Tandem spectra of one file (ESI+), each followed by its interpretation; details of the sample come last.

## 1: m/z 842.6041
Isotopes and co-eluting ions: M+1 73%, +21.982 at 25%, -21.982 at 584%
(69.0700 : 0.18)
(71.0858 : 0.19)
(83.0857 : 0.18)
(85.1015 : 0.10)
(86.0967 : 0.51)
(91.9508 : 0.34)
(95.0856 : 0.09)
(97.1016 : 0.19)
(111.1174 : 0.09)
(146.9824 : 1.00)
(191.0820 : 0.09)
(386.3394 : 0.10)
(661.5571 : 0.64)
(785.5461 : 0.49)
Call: A weak lead: PC O-40:6, C48H86NO7P, [M+Na]+. This ion alone may not settle the call. Elutes at 737 s. CE 27.5.
Assigned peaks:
- 785.5461 C45H79NaO7P+ (loss of C3H7N)
- 386.3394 C24H45NNaO+
- 191.0820 C6H17NaO3P+
- 146.9824 C2H5NaO4P+
- 111.1174 C8H15+
- 97.1016 C7H13+
- 95.0856 C7H11+
- 86.0967 C5H12N+
- 85.1015 C6H13+
- 83.0857 C6H11+
- 71.0858 C5H11+
- 69.0700 C5H9+

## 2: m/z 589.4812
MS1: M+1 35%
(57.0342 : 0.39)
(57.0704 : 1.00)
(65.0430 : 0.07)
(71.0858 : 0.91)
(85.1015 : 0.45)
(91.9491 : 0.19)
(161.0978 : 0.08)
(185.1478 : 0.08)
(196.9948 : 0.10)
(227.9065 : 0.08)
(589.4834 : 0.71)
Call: Ranked ion formulas (unconfirmed): C37H65O5+ 0.75. The first would be C37H64O5 as [M+H]+. If C37H65O5+: peaks explained: 161.0978 C11H13O+, 85.1015 C6H13+, 71.0858 C5H11+, 57.0704 C4H9+, 57.0342 C3H5O+. Elutes at 738 s. CE 27.5.

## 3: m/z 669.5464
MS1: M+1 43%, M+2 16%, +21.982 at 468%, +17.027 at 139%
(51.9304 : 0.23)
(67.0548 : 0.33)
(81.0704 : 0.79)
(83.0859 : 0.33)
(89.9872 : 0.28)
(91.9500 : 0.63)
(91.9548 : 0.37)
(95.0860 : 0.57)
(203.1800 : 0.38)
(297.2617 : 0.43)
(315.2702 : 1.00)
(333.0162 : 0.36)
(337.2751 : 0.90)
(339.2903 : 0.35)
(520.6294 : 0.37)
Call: Ion formula probably C43H73O5+. Elutes at 738 s. CE 27.5.
Assigned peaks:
- 339.2903 C21H39O3+
- 337.2751 C21H37O3+
- 315.2702 C22H35O+
- 203.1800 C15H23+
- 95.0860 C7H11+
- 83.0859 C6H11+
- 81.0704 C6H9+
- 67.0548 C5H7+

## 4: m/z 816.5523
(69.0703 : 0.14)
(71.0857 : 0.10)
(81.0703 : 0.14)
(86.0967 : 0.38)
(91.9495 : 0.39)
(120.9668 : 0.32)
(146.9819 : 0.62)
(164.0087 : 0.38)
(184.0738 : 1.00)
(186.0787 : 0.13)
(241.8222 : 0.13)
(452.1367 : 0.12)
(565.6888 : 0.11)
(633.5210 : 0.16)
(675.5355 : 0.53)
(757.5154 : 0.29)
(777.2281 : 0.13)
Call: Ion formula probably C45H80NNaO8P+. Likely class: Glycerophospholipids. The spectrum may be mixed. Elutes at 738 s. CE 27.5.
Assigned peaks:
- 164.0087 C2H8NNaO4P+
- 146.9819 C2H5NaO4P+
- 86.0967 C5H12N+
- 81.0703 C6H9+
- 71.0857 C5H11+
- 69.0703 C5H9+

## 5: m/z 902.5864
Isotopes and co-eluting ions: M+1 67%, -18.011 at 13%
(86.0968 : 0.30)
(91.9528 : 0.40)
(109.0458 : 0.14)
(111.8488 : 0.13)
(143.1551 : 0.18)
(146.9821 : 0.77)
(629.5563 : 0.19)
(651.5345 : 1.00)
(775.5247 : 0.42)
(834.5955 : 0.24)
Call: Low-mass fragments fit 143.1551 C8H19N2+, 86.0968 C5H12N+. Elutes at 739 s. CE 27.5.

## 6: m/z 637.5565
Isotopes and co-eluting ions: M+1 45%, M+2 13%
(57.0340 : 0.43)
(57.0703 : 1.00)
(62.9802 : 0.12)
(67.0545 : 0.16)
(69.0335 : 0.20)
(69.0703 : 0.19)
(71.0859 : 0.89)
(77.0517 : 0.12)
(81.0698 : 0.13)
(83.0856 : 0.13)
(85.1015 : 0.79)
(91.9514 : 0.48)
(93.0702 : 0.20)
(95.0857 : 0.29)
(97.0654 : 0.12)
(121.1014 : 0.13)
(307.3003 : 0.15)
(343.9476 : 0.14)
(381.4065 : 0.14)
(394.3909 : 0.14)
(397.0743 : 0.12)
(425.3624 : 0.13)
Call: Low-mass fragments fit 121.1014 C9H13+, 95.0857 C7H11+, 93.0702 C7H9+, 85.1015 C6H13+, 83.0856 C6H11+, 81.0698 C6H9+, 71.0859 C5H11+, 69.0703 C5H9+, 67.0545 C5H7+, 57.0703 C4H9+, 57.0340 C3H5O+. Elutes at 740 s. CE 27.5.

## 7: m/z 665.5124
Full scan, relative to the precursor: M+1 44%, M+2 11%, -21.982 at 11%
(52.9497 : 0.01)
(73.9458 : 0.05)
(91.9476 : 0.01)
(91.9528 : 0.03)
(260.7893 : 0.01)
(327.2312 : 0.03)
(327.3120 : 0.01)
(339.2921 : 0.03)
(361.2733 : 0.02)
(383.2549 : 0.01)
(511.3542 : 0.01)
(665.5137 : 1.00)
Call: Ion formula C41H70NaO5+; adduct and structure open. This ion alone may not settle the call. Elutes at 740 s. CE 27.5.

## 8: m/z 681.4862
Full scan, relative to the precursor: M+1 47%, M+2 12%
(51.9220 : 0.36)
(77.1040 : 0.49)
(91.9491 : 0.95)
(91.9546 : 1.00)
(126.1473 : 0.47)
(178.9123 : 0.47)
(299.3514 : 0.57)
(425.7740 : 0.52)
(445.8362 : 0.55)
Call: Ion formula C41H70KO5+; adduct and structure open. This ion alone may not settle the call. Some main peaks are unassigned, so the spectrum may be mixed. Elutes at 740 s. CE 27.5.

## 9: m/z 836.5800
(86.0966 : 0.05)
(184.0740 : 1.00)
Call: Ion formula probably C47H83NO9P+. The spectrum may be mixed. Elutes at 740 s. CE 27.5.
Assigned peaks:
- 184.0740 C5H15NO4P+
- 86.0966 C5H12N+

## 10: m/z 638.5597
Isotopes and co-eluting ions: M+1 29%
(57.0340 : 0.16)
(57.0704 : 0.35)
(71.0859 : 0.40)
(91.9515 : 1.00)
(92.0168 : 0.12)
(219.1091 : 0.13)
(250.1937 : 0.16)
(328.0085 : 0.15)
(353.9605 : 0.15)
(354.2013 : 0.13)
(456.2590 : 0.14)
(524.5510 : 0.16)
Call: Low-mass fragments fit 71.0859 C5H11+, 57.0704 C4H9+, 57.0340 C3H5O+. Elutes at 740 s. CE 27.5.

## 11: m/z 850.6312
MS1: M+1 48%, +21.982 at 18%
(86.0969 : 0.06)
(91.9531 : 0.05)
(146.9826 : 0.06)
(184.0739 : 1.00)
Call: Ion formula probably C49H89NO8P+. Elutes at 740 s. CE 27.5.
Assigned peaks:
- 184.0739 C5H15NO4P+
- 86.0969 C5H12N+

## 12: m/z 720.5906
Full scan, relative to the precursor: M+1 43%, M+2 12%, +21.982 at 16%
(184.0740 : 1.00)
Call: Probably PC O-32:0, C40H82NO7P, as [M+H]+. Elutes at 743 s. CE 27.5.
Assigned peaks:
- 184.0740 C5H15NO4P+

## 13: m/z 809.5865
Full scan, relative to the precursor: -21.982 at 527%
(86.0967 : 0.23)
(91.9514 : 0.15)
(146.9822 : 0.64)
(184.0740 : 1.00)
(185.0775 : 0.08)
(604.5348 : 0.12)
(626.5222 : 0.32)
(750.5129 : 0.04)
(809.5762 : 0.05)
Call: Ion formula probably C44H84NNaO8P+. Likely class: Glycerophospholipids. The selected precursor is its M+1 isotope peak. Elutes at 743 s. CE 27.5.

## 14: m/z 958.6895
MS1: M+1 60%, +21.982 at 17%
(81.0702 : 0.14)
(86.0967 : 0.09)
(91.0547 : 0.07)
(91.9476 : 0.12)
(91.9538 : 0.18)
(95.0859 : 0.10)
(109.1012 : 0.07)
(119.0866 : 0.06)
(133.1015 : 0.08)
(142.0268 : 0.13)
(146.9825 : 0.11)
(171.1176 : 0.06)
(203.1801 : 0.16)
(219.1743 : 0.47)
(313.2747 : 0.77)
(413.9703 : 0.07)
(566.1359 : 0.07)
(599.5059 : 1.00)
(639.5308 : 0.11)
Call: Low-mass fragments fit 171.1176 C13H15+, 133.1015 C10H13+, 119.0866 C9H11+, 109.1012 C8H13+, 95.0859 C7H11+, 91.0547 C7H7+, 86.0967 C5H12N+, 81.0702 C6H9+. Elutes at 743 s. CE 27.5.

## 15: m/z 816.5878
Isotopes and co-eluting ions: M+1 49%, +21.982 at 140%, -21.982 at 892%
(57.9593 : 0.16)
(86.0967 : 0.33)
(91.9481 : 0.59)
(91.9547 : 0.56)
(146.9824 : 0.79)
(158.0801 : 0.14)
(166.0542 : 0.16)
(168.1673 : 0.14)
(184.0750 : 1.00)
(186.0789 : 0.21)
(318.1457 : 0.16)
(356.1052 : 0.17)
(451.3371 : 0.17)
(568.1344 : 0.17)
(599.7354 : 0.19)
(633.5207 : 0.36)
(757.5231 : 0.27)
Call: Ion formula probably C46H84NNaO7P+. This ion alone may not settle the call. Elutes at 744 s. CE 27.5.
Assigned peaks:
- 451.3371 C27H48O3P+
- 158.0801 C5H13NNaO3+
- 146.9824 C2H5NaO4P+
- 86.0967 C5H12N+

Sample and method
Source: Mus musculus
Instrument: Thermo Q Exactive Orbitrap
Material: blood plasma
Medium: high-fat diet
Treatment: dimethyl fumarate
Run details: diet: HFD; sample source: Plasma; chromatography: Reversed phase; Thermo Acclaim C30 (150 x 2.1mm,3um)
Project: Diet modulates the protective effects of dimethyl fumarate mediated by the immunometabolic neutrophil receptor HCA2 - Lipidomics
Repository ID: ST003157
